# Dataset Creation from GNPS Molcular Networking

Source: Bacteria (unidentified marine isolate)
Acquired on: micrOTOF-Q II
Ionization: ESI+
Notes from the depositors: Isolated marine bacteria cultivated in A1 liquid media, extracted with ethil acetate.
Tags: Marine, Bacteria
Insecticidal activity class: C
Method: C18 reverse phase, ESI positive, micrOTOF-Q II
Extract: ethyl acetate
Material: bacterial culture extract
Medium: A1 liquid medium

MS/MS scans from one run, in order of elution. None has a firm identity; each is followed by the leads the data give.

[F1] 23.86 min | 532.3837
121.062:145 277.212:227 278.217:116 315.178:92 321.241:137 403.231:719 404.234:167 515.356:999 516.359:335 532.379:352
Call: [M+NH4]+ of C28H50O8; best candidate, uncertain: CC(C)(C)CC(C)(C)c1ccc(OCCOCCOCCOCCOCCOCCOCCO)cc1. Confidence 0.62.
Annotated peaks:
277.212: C18H29O2+
315.178: C16H27O6+
403.231: C20H35O8+
515.356: C28H51O8+ loss of NH3
532.379: C28H54NO8+ precursor
Structure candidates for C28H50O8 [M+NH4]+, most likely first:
CC(C)(C)CC(C)(C)c1ccc(OCCOCCOCCOCCOCCOCCOCCO)cc1, p=0.62
CCCCCC(C)(C)c1ccc(OCCOCCOCCOCCOCCOCCOCCO)cc1, p=0.03
none of these, p=0.35

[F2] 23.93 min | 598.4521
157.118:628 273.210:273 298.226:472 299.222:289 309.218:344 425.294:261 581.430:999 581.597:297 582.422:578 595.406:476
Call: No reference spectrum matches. No formula scored well.

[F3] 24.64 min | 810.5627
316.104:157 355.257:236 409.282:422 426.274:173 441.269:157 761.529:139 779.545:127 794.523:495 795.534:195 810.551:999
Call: Best ion formula, uncertain: C41H80NO14+. This scan alone may not settle the call. Confidence 0.59.
Annotated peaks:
316.104: C13H18NO8+
441.269: C20H41O10+
794.523: C40H76NO14+ loss of CH4
810.551: C41H80NO14+ precursor

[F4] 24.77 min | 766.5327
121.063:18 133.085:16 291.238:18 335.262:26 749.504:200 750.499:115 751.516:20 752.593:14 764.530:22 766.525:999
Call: Best ion formula, uncertain: C39H76NO13+. Confidence 0.82.
Annotated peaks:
121.063: C8H9O+
133.085: C6H13O3+
749.504: C39H73O13+ loss of NH3
750.499: C38H72NO13+ loss of CH4
766.525: C39H76NO13+ precursor

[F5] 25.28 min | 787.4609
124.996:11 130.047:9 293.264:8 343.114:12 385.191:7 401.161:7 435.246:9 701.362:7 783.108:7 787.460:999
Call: Best ion formula, uncertain: C39H72KO13+. Another ion of the same compound would help confirm this.

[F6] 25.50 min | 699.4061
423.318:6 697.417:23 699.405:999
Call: Best ion formula, uncertain: C38H60NaO10+. This scan alone may not settle the call.

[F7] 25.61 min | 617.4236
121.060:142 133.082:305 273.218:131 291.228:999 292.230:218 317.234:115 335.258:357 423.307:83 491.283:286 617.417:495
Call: Likely formula C33H60O10 ([M+H]+, ion C33H61O10+). Confidence 0.89.
Annotated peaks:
273.218: C19H29O+
291.228: C19H31O2+
317.234: C17H33O5+
335.258: C21H35O3+
423.307: C25H43O5+
491.283: C24H43O10+
617.417: C33H61O10+ precursor
Structure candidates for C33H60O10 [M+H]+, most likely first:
Nonoxynol-9, CCCCCCCCCc1ccc(OCCOCCOCCOCCOCCOCCOCCOCCOCCO)cc1, p=0.22
CCC(C)CC(C)(CC)c1ccc(OCCOCCOCCOCCOCCOCCOCCOCCOCCO)cc1, p=0.05
CCCCCCCCCc1ccccc1OCCOCCOCCOCCOCCOCCOCCOCCOCCO, p=0.05
CCC(C)CCC(CC)c1ccc(OCCOCCOCCOCCOCCOCCOCCOCCOCCO)cc1, p=0.03
CCCCCCC(C)(C)c1ccc(OCCOCCOCCOCCOCCOCCOCCOCCOCCO)cc1, p=0.03
none of these, p=0.62

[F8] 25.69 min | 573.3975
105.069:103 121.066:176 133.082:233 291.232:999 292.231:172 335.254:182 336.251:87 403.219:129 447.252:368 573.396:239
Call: Best ion formula, uncertain: C31H57O9+. Confidence 0.58.
Annotated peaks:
105.069: C8H9+
121.066: C8H9O+
291.232: C19H31O2+
335.254: C21H35O3+
447.252: C22H39O9+
573.396: C31H57O9+ precursor
Structure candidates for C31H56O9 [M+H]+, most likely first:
CCCCCCCCCc1ccc(OCCOCCOCCOCCOCCOCCOCCOCCO)cc1, p=0.19
CCCCCCC(C)(C)c1ccc(OCCOCCOCCOCCOCCOCCOCCOCCO)cc1, p=0.15
CCCCCC(C)(CC)c1ccc(OCCOCCOCCOCCOCCOCCOCCOCCO)cc1, p=0.06
CCCCC(CCCC)c1ccc(OCCOCCOCCOCCOCCOCCOCCOCCO)cc1, p=0.05
none of these, p=0.55

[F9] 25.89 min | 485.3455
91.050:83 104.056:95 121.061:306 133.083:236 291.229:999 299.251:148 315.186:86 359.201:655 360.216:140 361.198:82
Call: Best ion formula, uncertain: C27H49O7+. Another ion of the same compound would help confirm this. Confidence 0.88.
Annotated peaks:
291.229: C19H31O2+
359.201: C18H31O7+

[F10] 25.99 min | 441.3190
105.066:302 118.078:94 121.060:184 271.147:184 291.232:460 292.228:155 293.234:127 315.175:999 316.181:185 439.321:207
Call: Best ion formula, uncertain: C25H45O6+. Another ion of the same compound would help confirm this. Much of the strong signal is not assigned to this ion.

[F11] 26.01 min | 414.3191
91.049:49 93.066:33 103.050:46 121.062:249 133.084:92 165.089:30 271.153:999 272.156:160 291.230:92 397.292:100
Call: [M+NH4]+ of C23H40O5; a weak lead is CCCCCCC(C)(C)c1ccc(OCCOCCOCCOCCO)cc1 or something close to it. Confidence 0.51.
Annotated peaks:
271.153: C14H23O5+
397.292: C23H41O5+ loss of NH3
Structure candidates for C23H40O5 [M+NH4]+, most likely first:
CCCCCCC(C)(C)c1ccc(OCCOCCOCCOCCO)cc1, p=0.41
none of these, p=0.59

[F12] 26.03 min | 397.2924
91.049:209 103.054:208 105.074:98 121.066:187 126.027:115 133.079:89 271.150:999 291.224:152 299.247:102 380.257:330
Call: Best ion formula, uncertain: C23H41O5+. Another ion of the same compound would help confirm this. Confidence 0.62.
Annotated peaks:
103.054: C8H7+
121.066: C8H9O+
271.150: C14H23O5+

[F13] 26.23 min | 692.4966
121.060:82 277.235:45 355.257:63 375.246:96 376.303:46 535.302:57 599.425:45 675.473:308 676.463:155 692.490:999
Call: Best ion formula, uncertain: C36H70NO11+. This scan alone may not settle the call.

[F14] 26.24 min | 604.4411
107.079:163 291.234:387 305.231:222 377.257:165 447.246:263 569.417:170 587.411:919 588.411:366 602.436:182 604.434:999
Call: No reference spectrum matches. Ranked ion formulas (unconfirmed): C39H58NO4+ (score 0.10, explains 71%). Mass differences fit NH3 to 587.411.

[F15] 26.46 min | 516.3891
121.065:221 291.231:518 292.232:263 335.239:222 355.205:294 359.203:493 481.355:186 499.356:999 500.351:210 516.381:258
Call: Best ion formula, uncertain: C28H54NO7+. This scan alone may not settle the call. Confidence 0.80.
Annotated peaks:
121.065: C8H9O+
335.239: C17H35O6+
359.203: C18H31O7+
481.355: C28H49O6+ loss of H2O + NH3
499.356: C28H51O7+ loss of NH3
500.351: C27H50NO7+ loss of CH4
516.381: C28H54NO7+ precursor

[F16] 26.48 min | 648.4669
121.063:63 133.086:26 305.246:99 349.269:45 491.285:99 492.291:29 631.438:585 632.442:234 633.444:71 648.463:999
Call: Likely formula C34H62O10 ([M+NH4]+, ion C34H66NO10+). Confidence 0.82.
Annotated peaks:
121.063: C8H9O+
305.246: C20H33O2+
349.269: C22H37O3+
491.285: C24H43O10+
631.438: C34H63O10+ loss of NH3
648.463: C34H66NO10+ precursor
Structure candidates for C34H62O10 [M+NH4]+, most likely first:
CCCCCCCCCCc1ccc(OCCOCCOCCOCCOCCOCCOCCOCCOCCO)cc1 (in silico), p=0.16
CCC(C)(C)c1ccc(OCCOCCOCCOCCOCCOCCOCCOCCOCCO)c(C(C)(C)CC)c1, p=0.07
none of these, p=0.77

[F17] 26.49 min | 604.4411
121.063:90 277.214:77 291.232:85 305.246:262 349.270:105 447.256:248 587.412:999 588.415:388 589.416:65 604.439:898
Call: Best ion formula, uncertain: C32H62NO9+. Confidence 0.61.
Annotated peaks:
121.063: C8H9O+
277.214: C18H29O2+
291.232: C19H31O2+
305.246: C20H33O2+
447.256: C22H39O9+
587.412: C32H59O9+ loss of NH3
604.439: C32H62NO9+ precursor

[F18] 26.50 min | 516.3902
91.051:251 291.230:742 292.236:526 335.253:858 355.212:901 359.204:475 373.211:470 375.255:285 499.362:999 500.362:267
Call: Best ion formula, uncertain: C28H54NO7+. This scan alone may not settle the call.

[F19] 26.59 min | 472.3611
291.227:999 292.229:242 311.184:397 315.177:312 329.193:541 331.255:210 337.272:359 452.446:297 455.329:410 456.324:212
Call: Best ion formula, uncertain: C26H50NO6+. This scan alone may not settle the call. Much of the strong signal is not assigned to this ion.

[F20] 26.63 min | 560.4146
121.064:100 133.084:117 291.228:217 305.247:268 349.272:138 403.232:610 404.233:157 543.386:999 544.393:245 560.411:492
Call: Likely formula C30H54O8 ([M+NH4]+, ion C30H58NO8+). Confidence 0.78.
Annotated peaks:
121.064: C8H9O+
291.228: C19H31O2+
305.247: C20H33O2+
403.232: C20H35O8+
543.386: C30H55O8+ loss of NH3
560.411: C30H58NO8+ precursor

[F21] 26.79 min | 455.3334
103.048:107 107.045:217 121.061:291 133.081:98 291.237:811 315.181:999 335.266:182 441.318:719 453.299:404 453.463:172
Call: Best ion formula, uncertain: C26H47O6+. Another ion of the same compound would help confirm this. Much of the strong signal is not assigned to this ion.

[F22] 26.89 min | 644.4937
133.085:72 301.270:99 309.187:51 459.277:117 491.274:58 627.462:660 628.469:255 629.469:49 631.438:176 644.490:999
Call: Likely formula C32H66O11 ([M+NH4]+, ion C32H70NO11+). Confidence 0.76.
Annotated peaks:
133.085: C6H13O3+
301.270: C18H37O3+
309.187: C14H29O7+
459.277: C20H43O11+
627.462: C32H67O11+ loss of NH3
644.490: C32H70NO11+ precursor
Structure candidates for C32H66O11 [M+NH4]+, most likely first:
CCCCCCCCCCCCOCCOCCOCCOCCOCCOCCOCCOCCOCCOCCO, p=0.49
none of these, p=0.51

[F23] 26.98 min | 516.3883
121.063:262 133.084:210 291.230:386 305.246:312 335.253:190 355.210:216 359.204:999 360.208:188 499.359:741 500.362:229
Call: Likely formula C28H50O7 ([M+NH4]+, ion C28H54NO7+). Confidence 0.82.
Annotated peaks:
121.063: C8H9O+
359.204: C18H31O7+
499.359: C28H51O7+ loss of NH3
Structure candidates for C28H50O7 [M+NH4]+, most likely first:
CCCCCCCCCCc1ccc(OCCOCCOCCOCCOCCOCCO)cc1, p=0.18
none of these, p=0.82

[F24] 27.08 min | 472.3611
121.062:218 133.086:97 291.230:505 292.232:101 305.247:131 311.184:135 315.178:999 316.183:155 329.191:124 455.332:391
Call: Likely formula C26H46O6 ([M+NH4]+, ion C26H50NO6+). Confidence 0.77.
Annotated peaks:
315.178: C16H27O6+
329.191: C17H29O6+
455.332: C26H47O6+ loss of NH3

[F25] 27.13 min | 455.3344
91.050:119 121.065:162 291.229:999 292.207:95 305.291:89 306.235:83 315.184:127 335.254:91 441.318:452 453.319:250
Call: Best ion formula, uncertain: C26H47O6+. Another ion of the same compound would help confirm this. Confidence 0.74.
Annotated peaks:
121.065: C8H9O+
291.229: C19H31O2+
335.254: C21H35O3+
441.318: C25H45O6+ loss of CH2

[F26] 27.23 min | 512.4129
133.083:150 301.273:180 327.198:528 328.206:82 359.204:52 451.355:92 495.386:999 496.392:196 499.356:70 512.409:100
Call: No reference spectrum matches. No formula scored well. Mass differences fit NH3 to 495.386.

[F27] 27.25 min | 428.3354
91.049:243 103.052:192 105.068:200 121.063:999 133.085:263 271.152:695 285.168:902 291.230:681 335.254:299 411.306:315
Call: Likely formula C24H42O5 ([M+NH4]+, ion C24H46NO5+). Confidence 0.82.
Annotated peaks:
103.052: C8H7+
105.068: C8H9+
121.063: C8H9O+
271.152: C14H23O5+
285.168: C15H25O5+
335.254: C21H35O3+ loss of C3H11NO2
411.306: C24H43O5+ loss of NH3

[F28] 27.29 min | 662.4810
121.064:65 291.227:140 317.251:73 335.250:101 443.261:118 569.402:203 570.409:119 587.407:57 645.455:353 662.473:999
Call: Best ion formula, uncertain: C35H68NO10+. This scan alone may not settle the call. Confidence 0.66.
Annotated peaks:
121.064: C8H9O+
569.402: C32H57O8+ loss of C3H11NO2
587.407: C32H59O9+ loss of C3H9NO
645.455: C35H65O10+ loss of NH3

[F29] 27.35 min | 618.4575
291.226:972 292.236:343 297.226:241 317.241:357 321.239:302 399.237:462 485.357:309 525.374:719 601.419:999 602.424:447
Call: Best ion formula, uncertain: C33H64NO9+. This scan alone may not settle the call.

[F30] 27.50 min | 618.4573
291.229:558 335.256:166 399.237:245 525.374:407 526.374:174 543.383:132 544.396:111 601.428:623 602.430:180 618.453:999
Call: Likely formula C33H60O9 ([M+NH4]+, ion C33H64NO9+). Confidence 0.78.
Annotated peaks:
291.229: C19H31O2+
335.256: C21H35O3+
525.374: C30H53O7+ loss of C3H11NO2
543.383: C30H55O8+ loss of C3H9NO
601.428: C33H61O9+ loss of NH3
618.453: C33H64NO9+ precursor

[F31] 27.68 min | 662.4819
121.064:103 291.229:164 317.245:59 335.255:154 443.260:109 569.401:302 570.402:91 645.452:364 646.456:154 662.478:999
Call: Best ion formula, uncertain: C35H68NO10+. Confidence 0.82.
Annotated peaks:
121.064: C8H9O+
291.229: C19H31O2+
317.245: C21H33O2+
335.255: C21H35O3+
569.401: C32H57O8+ loss of C3H11NO2
645.452: C35H65O10+ loss of NH3
662.478: C35H68NO10+ precursor

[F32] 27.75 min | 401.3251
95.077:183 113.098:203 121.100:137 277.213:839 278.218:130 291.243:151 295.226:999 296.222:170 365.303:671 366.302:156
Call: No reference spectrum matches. No formula scored well. Mass differences fit 2 H2O to 365.303.

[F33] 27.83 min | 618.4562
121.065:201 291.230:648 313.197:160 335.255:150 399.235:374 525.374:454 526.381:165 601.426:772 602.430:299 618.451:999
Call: Best ion formula, uncertain: C33H64NO9+. Confidence 0.82.
Annotated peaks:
121.065: C8H9O+
291.230: C19H31O2+
335.255: C21H35O3+
525.374: C30H53O7+ loss of C3H11NO2
601.426: C33H61O9+ loss of NH3
618.451: C33H64NO9+ precursor

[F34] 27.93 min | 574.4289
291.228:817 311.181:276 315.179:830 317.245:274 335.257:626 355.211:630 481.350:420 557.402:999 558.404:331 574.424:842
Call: Best ion formula, uncertain: C31H60NO8+. Confidence 0.56.
Annotated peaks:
291.228: C19H31O2+
315.179: C16H27O6+
481.350: C28H49O6+ loss of C3H11NO2
557.402: C31H57O8+ loss of NH3
574.424: C31H60NO8+ precursor
